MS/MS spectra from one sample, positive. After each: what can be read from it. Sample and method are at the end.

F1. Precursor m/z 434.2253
101.0599=1.5
109.0650=1.7 [C7H9O+]
113.0596=2.5 [C6H9O2+]
115.0754=2.2 [C6H11O2+]
121.1016=1.8 [C9H13+]
123.0530=19.4 [C4H8N2NaO+]
123.0805=5.6 [C8H11O+]
169.0862=1.8 [C9H13O3+]
254.0750=19.1 [C8H13N3NaO5+]
334.1630=1.8 [C16H25NNaO5+]
342.2151=1.9 [C18H29N3NaO2+ (loss of C2H4O4)]
360.2260=38.5 [C18H31N3NaO3+ (loss of C2H2O3)]
361.2296=5.7
388.2220=2.0 [C19H31N3NaO4+ (loss of CH2O2)]
398.2058=1.5
416.2160=7.3 [C20H31N3NaO5+ (loss of H2O)]
417.2180=2.1
434.2267=100.0 [C20H33N3NaO6+ (precursor)]
Call: Best ion formula, uncertain: C20H33N3NaO6+. Class: Carboxylic acids and derivatives. Another ion of the same compound would help confirm this. Confidence 0.89. tR 5.3 min.

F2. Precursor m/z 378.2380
107.0856=4.3 [C8H11+]
121.1012=4.9 [C9H13+]
163.1485=10.1 [C12H19+]
170.0925=8.6 [C7H12N3O2+]
198.0874=100.0 [C8H12N3O3+]
199.0909=6.9
360.2279=5.0 [C20H30N3O3+ (loss of H2O)]
378.2390=21.7 [C20H32N3O4+ (precursor)]
Call: Best ion formula, uncertain: C20H32N3O4+. Another ion of the same compound would help confirm this. Confidence 0.70. tR 5.6 min.

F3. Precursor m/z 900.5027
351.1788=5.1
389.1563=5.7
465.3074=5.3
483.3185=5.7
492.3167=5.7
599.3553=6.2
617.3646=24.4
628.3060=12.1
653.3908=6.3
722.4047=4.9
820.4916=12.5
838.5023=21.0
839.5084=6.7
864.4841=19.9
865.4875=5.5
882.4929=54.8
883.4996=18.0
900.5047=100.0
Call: Losses from the precursor: H2O to 882.4929, 2 H2O to 864.4841. No confident formula. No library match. tR 5.6 min.

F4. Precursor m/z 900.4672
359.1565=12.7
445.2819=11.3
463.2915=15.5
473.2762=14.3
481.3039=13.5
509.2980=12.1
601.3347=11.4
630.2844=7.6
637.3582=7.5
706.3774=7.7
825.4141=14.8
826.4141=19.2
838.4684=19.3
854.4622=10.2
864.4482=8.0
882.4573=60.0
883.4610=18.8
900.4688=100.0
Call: Losses from the precursor: H2O to 882.4573, 2 H2O to 864.4482, CH2O2 to 854.4622. No confident formula. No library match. tR 5.3 min.

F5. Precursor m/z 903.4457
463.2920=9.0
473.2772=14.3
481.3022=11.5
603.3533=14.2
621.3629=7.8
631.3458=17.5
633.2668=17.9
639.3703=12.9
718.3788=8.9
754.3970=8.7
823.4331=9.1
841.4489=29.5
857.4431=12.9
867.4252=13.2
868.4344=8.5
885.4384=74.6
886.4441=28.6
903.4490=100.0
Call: Losses from the precursor: 2 H2O to 867.4252, CH2O2 to 857.4431. No confident formula. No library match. tR 5.6 min.

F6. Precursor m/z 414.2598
150.0663=14.5 [C7H8N3O+]
170.0925=34.7 [C7H12N3O2+]
196.0718=29.7 [C8H10N3O3+]
214.0824=71.6 [C8H12N3O4+]
215.0861=4.9
232.0931=4.1 [C8H14N3O5+]
352.2598=46.6 [C19H34N3O3+ (loss of CH2O3)]
353.2632=5.1
378.2391=6.6 [C20H32N3O4+ (loss of 2 H2O)]
396.2497=100.0 [C20H34N3O5+ (loss of H2O)]
397.2528=15.4
414.2602=64.0 [C20H36N3O6+ (precursor)]
Call: Best ion formula, uncertain: C20H36N3O6+. Confidence 0.65. tR 5.3 min.

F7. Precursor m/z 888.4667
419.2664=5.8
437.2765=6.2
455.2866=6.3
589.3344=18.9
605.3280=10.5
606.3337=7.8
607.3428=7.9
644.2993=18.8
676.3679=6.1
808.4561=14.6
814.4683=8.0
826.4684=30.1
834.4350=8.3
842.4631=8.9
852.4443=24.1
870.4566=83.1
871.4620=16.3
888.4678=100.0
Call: Losses from the precursor: H2O to 870.4566, 2 H2O to 852.4443, CH2O2 to 842.4631. No confident formula. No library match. tR 5.1 min.

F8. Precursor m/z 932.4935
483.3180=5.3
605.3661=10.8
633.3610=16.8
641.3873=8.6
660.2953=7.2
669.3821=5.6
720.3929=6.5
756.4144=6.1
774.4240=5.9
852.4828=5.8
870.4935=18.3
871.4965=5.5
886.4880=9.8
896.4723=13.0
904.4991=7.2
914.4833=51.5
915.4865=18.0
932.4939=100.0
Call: Losses from the precursor: H2O to 914.4833, CO to 904.4991, 2 H2O to 896.4723, CH2O2 to 886.4880. No confident formula. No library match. tR 5.7 min.

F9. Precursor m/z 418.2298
109.0649=0.6 [C7H9O+]
109.1012=0.9 [C8H13+]
111.0805=0.5 [C7H11O+]
113.0598=0.7 [C6H9O2+]
121.1012=0.5
123.0529=13.5 [C4H8N2NaO+]
123.0803=1.7 [C8H11O+]
127.0756=0.6 [C7H11O2+]
137.0961=0.7 [C9H13O+]
139.0754=0.5 [C8H11O2+]
169.0855=0.6 [C9H13O3+]
221.0536=2.2 [C8H10N2NaO4+]
238.0802=1.9 [C8H13N3NaO4+]
318.1682=2.9 [C16H25NNaO4+]
356.2303=0.6 [C19H31N3NaO2+ (loss of CH2O3)]
400.2215=1.6 [C20H31N3NaO4+ (loss of H2O)]
401.2255=0.5
418.2316=100.0 [C20H33N3NaO5+ (precursor)]
Call: Best ion formula, uncertain: C20H33N3NaO5+. Another ion of the same compound would help confirm this. Confidence 0.81. tR 5.6 min.

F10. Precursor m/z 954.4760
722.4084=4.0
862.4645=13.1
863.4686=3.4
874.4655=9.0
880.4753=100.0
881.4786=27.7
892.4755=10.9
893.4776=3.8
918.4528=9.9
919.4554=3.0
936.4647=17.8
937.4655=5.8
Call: Losses from the precursor: H2O to 936.4647, C2H2O3 to 880.4753. No confident formula. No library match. tR 5.6 min.

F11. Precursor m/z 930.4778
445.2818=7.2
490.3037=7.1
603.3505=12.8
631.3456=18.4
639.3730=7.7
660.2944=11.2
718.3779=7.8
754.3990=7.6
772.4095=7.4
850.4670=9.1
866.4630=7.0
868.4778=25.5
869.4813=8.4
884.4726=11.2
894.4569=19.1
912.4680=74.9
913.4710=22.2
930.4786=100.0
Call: Losses from the precursor: H2O to 912.4680, 2 H2O to 894.4569, CH2O2 to 884.4726. No confident formula. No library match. tR 5.4 min.

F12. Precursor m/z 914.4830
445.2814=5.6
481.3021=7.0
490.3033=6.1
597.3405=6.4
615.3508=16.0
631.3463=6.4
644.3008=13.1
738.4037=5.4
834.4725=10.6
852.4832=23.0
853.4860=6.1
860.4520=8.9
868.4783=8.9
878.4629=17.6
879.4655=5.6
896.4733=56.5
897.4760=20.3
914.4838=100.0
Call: Losses from the precursor: H2O to 896.4733, 2 H2O to 878.4629, CH2O2 to 868.4783, 3 H2O to 860.4520. No confident formula. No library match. tR 5.3 min.

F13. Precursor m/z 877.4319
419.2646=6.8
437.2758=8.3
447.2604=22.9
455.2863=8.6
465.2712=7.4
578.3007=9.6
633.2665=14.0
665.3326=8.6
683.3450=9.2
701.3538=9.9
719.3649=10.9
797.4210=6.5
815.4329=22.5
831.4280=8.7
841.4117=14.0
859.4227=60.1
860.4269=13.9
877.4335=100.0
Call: Losses from the precursor: H2O to 859.4227, 2 H2O to 841.4117, CH2O2 to 831.4280. No confident formula. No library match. tR 5.1 min.

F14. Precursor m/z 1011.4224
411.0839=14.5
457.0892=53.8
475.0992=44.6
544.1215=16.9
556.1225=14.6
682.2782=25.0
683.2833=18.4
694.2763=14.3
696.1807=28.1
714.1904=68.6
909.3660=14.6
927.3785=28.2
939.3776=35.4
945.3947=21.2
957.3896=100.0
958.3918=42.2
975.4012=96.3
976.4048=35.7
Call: Losses from the precursor: 2 H2O to 975.4012, 3 H2O to 957.3896. No confident formula. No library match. tR 5.7 min.

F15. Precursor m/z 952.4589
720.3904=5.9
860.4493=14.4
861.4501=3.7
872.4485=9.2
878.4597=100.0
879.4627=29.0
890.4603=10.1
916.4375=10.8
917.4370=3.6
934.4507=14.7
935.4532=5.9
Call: Losses from the precursor: H2O to 934.4507, 2 H2O to 916.4375, C2H2O3 to 878.4597. No confident formula. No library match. tR 5.2 min.

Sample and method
Sample origin: Variovorax sp. OK212
Mass spectrometer: Q Exactive
Preparation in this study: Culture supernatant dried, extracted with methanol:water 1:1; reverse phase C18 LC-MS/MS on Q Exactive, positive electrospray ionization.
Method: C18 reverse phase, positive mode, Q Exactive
Material: culture supernatant
Extract: methanol-water (1:1)
Medium: R2A
Strain: Variovorax sp. OK212
Project: Populus trees 153 microbial isolates
Tags: Populus tree, Plant-microbiome
